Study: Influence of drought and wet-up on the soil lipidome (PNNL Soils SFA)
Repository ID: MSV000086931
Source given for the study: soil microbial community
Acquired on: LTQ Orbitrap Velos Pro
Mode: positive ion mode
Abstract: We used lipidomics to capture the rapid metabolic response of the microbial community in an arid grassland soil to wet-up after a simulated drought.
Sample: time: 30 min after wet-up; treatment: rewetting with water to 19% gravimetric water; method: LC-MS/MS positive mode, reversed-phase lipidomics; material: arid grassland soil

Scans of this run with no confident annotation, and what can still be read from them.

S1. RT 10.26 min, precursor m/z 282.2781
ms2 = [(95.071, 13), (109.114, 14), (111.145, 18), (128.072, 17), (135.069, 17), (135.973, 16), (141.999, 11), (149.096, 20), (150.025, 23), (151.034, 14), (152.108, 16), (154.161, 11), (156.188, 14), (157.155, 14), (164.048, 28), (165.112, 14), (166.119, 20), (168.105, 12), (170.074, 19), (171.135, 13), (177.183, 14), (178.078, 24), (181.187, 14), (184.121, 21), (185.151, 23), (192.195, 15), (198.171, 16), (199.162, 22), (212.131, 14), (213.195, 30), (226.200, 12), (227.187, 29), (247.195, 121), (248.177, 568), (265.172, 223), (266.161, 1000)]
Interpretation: Ion formula probably C18H36NO+. Some main peaks are unassigned, so the spectrum may be mixed.

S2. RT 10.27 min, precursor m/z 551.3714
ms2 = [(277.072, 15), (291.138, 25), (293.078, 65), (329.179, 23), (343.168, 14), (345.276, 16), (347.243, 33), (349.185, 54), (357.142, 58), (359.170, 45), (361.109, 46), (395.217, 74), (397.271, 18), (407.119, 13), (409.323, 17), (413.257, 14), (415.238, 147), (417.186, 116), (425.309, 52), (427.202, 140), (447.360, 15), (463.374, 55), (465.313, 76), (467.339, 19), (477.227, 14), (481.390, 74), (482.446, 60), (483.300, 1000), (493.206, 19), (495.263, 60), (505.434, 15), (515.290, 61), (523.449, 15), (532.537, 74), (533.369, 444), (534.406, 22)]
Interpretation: Ion formula probably C35H51O5+. This scan alone may not settle the call. Some main peaks are unassigned, so the spectrum may be mixed.

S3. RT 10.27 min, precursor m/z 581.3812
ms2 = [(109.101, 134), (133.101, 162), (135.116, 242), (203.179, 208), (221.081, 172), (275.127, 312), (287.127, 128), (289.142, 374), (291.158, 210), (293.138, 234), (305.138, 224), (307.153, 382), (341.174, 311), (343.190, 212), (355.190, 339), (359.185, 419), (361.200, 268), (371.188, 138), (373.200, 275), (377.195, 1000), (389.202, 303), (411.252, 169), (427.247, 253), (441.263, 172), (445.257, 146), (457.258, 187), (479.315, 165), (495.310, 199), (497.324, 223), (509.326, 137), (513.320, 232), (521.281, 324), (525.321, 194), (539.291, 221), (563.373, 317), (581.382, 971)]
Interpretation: Ion formula probably C36H53O6+.
Peak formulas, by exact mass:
- 581.382: C36H53O6+ (precursor)
- 563.373: C36H51O5+
- 525.321: C32H45O6+
- 513.320: C31H45O6+
- 509.326: C32H45O5+
- 497.324: C31H45O5+
- 495.310: C31H43O5+
- 479.315: C31H43O4+
- 457.258: C27H37O6+
- 445.257: C26H37O6+
- 441.263: C27H37O5+
- 427.247: C26H35O5+
- 411.252: C26H35O4+
- 377.195: C21H29O6+
- 373.200: C22H29O5+
- 361.200: C21H29O5+
- 359.185: C21H27O5+
- 355.190: C22H27O4+
- 343.190: C21H27O4+
- 341.174: C21H25O4+
- 307.153: C17H23O5+
- 305.138: C17H21O5+
- 293.138: C16H21O5+
- 291.158: C17H23O4+
- 289.142: C17H21O4+
- 287.127: C17H19O4+
- 275.127: C16H19O4+
- 221.081: C12H13O4+
- 203.179: C15H23+
- 135.116: C10H15+
- 133.101: C10H13+
- 109.101: C8H13+

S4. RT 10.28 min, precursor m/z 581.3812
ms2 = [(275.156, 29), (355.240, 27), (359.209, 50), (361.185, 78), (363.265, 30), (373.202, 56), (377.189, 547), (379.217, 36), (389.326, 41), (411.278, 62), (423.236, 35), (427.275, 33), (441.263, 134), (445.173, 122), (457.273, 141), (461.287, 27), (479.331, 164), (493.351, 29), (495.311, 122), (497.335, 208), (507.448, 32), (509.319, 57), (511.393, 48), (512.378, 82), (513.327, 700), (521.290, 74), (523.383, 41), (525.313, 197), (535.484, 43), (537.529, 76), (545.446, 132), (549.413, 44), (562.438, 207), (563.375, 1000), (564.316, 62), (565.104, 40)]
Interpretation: Ion formula probably C36H53O6+. This scan alone may not settle the call. Some main peaks are unassigned, so the spectrum may be mixed.

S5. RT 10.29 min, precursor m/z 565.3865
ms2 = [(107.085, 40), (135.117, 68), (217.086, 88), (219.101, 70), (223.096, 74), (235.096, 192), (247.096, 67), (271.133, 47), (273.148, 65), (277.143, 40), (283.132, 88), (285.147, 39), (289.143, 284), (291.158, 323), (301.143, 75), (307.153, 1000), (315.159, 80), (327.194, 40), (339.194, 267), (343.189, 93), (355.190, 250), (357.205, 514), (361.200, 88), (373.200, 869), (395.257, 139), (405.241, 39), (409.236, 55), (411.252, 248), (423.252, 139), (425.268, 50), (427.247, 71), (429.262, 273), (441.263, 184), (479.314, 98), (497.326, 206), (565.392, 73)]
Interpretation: Ion formula probably C36H53O5+. Likely class: Prenol lipids.
Peak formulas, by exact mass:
- 565.392: C36H53O5+ (precursor)
- 497.326: C31H45O5+
- 479.314: C31H43O4+
- 441.263: C27H37O5+
- 429.262: C26H37O5+
- 427.247: C26H35O5+
- 425.268: C27H37O4+
- 423.252: C27H35O4+
- 411.252: C26H35O4+
- 409.236: C26H33O4+
- 395.257: C26H35O3+
- 373.200: C22H29O5+
- 361.200: C21H29O5+
- 357.205: C22H29O4+
- 355.190: C22H27O4+
- 343.189: C21H27O4+
- 339.194: C22H27O3+
- 315.159: C19H23O4+
- 307.153: C17H23O5+
- 301.143: C18H21O4+
- 291.158: C17H23O4+
- 289.143: C17H21O4+
- 283.132: C18H19O3+
- 273.148: C17H21O3+
- 271.133: C17H19O3+
- 247.096: C14H15O4+
- 235.096: C13H15O4+
- 223.096: C12H15O4+
- 219.101: C13H15O3+
- 217.086: C13H13O3+
- 135.117: C10H15+
- 107.085: C8H11+

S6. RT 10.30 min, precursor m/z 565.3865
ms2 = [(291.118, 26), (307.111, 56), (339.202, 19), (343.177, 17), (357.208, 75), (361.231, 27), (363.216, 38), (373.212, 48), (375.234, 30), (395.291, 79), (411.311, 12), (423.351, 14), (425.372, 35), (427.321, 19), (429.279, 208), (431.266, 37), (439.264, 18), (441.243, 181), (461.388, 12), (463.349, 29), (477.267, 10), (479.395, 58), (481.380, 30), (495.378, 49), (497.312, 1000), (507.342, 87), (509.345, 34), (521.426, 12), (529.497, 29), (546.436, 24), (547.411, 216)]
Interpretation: Ion formula probably C36H53O5+. This scan alone may not settle the call. Some main peaks are unassigned, so the spectrum may be mixed.

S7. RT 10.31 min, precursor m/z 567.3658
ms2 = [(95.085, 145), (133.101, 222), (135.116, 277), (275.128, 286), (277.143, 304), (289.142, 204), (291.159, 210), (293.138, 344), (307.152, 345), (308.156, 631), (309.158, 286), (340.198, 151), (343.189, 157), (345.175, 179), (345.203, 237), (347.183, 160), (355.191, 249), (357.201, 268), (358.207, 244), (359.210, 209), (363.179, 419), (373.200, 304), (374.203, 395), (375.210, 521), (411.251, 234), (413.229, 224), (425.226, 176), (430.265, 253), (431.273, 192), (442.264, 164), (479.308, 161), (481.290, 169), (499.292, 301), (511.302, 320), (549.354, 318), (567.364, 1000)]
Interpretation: Ion C35H51O6+, likely [M+H]+ of C35H50O6; structure open. This scan alone may not settle the call.
Peak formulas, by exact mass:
- 567.364: C35H51O6+ (precursor)
- 549.354: C35H49O5+
- 511.302: C31H43O6+
- 413.229: C25H33O5+
- 411.251: C26H35O4+
- 373.200: C22H29O5+
- 363.179: C20H27O6+
- 355.191: C22H27O4+
- 347.183: C20H27O5+
- 345.203: C21H29O4+
- 343.189: C21H27O4+
- 308.156: C24H20+•
- 307.152: C17H23O5+
- 293.138: C16H21O5+
- 291.159: C17H23O4+
- 289.142: C17H21O4+
- 277.143: C16H21O4+
- 275.128: C16H19O4+
- 135.116: C10H15+
- 133.101: C10H13+
- 95.085: C7H11+

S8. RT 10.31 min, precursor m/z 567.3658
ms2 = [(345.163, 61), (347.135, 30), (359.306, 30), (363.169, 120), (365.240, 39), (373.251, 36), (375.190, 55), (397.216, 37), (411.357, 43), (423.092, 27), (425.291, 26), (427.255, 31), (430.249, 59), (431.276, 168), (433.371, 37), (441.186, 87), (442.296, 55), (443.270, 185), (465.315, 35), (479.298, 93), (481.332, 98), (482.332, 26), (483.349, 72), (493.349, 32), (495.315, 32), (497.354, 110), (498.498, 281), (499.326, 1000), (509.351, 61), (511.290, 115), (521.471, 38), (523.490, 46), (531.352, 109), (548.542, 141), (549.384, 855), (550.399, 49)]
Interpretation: Ion formula probably C35H51O6+. This scan alone may not settle the call. Some main peaks are unassigned, so the spectrum may be mixed.

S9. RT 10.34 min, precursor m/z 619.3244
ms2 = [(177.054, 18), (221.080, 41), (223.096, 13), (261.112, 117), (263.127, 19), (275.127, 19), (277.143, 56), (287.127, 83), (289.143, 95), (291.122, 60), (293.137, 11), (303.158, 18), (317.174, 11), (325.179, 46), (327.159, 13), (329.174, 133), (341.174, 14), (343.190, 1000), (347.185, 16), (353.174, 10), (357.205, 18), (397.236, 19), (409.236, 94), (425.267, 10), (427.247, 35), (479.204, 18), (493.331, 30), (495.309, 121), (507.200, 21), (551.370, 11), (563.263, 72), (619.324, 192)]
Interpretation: Candidate ion formulas, none certain: C37H47O8+ (score 0.61, explains 100%). If right, neutral C37H46O8, [M+H]+. If C37H47O8+: fragments: 563.263 C33H39O8+, 495.309 C31H43O5+, 409.236 C26H33O4+, 343.190 C21H27O4+, 329.174 C20H25O4+, 325.179 C21H25O3+, 291.122 C16H19O5+, 289.143 C17H21O4+, 287.127 C17H19O4+, 277.143 C16H21O4+, 261.112 C15H17O4+, 221.080 C12H13O4+.

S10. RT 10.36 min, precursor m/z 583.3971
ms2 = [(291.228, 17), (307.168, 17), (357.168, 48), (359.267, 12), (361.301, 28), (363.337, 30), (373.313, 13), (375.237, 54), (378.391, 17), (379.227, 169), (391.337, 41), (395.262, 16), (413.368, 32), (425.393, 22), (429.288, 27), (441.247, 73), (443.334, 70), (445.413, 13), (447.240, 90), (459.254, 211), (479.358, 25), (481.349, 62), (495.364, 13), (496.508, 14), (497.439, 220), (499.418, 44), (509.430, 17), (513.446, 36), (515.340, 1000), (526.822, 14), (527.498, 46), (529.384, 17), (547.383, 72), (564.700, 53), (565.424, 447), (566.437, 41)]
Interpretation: Ion formula probably C36H55O6+.

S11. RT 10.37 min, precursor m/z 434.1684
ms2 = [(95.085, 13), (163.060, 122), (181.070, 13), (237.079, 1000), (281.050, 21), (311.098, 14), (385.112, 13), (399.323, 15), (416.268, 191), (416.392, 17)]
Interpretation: No annotation.

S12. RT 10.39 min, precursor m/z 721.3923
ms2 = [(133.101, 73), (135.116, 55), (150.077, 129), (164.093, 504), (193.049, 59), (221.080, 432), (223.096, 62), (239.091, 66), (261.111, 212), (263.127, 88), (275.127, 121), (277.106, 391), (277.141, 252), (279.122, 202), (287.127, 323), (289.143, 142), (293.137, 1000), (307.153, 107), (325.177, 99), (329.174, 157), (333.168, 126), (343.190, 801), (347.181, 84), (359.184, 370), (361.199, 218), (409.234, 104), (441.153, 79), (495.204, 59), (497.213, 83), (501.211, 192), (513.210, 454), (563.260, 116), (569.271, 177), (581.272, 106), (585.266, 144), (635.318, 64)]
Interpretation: Small ions: 135.116 C10H15+, 133.101 C10H13+.

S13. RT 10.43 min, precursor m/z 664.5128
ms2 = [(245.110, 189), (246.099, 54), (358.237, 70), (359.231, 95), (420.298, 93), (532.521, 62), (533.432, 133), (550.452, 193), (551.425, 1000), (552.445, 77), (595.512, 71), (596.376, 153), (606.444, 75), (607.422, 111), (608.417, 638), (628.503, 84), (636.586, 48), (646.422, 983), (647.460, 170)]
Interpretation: Ion formula probably C39H70NO7+. This scan alone may not settle the call.

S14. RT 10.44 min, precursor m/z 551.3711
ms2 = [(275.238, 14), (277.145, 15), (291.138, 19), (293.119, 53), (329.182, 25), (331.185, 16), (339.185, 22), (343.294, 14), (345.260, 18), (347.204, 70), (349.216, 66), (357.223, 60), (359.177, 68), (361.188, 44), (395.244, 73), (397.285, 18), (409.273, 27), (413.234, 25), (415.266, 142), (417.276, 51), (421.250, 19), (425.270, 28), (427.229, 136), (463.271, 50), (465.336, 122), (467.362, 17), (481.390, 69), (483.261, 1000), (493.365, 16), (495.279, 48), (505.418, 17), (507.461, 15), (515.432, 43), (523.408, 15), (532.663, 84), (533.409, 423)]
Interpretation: Ion formula probably C35H51O5+. This scan alone may not settle the call. Some main peaks are unassigned, so the spectrum may be mixed.

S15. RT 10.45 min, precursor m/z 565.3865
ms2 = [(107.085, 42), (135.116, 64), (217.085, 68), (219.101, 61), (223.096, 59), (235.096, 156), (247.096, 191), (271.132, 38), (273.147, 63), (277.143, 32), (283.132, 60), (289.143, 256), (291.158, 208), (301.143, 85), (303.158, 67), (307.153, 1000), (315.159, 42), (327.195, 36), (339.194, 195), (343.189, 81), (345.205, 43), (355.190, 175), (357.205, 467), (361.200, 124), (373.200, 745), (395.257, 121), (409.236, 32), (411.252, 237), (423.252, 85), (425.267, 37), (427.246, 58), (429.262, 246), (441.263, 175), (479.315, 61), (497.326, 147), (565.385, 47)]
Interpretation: Ion formula probably C36H53O5+.
Peak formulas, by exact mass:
- 565.385: C36H53O5+ (precursor)
- 497.326: C31H45O5+
- 479.315: C31H43O4+
- 441.263: C27H37O5+
- 429.262: C26H37O5+
- 427.246: C26H35O5+
- 423.252: C27H35O4+
- 411.252: C26H35O4+
- 395.257: C26H35O3+
- 373.200: C22H29O5+
- 361.200: C21H29O5+
- 357.205: C22H29O4+
- 355.190: C22H27O4+
- 345.205: C21H29O4+
- 343.189: C21H27O4+
- 339.194: C22H27O3+
- 315.159: C19H23O4+
- 307.153: C17H23O5+
- 303.158: C18H23O4+
- 301.143: C18H21O4+
- 291.158: C17H23O4+
- 289.143: C17H21O4+
- 283.132: C18H19O3+
- 273.147: C17H21O3+
- 247.096: C14H15O4+
- 235.096: C13H15O4+
- 223.096: C12H15O4+
- 219.101: C13H15O3+
- 217.085: C13H13O3+
- 135.116: C10H15+
- 107.085: C8H11+

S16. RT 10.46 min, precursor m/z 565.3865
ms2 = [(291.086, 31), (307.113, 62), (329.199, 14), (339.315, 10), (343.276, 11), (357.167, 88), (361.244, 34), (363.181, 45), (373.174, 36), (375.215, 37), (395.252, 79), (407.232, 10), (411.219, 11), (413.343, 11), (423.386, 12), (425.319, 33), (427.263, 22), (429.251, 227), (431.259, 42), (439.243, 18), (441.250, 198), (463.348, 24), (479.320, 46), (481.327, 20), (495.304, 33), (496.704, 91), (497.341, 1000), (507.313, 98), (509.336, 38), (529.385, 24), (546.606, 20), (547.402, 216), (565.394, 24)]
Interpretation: Ion formula probably C36H53O5+. This scan alone may not settle the call.
Peak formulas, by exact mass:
- 497.341: C35H45O2+
- 357.167: C21H25O5+
